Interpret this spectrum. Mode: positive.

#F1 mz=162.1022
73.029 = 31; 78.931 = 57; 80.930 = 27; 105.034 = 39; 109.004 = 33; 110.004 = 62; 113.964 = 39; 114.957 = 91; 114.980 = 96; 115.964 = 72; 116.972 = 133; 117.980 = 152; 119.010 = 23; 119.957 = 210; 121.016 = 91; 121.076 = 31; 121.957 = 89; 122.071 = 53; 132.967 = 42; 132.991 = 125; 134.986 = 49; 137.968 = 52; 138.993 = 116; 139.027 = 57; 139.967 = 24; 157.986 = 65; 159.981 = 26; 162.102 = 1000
Ion formula probably C9H12N3+. A better scan would help confirm this. Retention time: 463 s.

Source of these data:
Mass spectrometer: Q Exactive
Preparation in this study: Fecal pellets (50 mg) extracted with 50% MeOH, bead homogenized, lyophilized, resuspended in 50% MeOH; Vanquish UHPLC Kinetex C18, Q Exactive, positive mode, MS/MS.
Run type: medium control
Material: food
Treatment: prebiotic diet (GOS and PDX)
Title: ONR RatStudy
Keywords: Sleep Deprivation
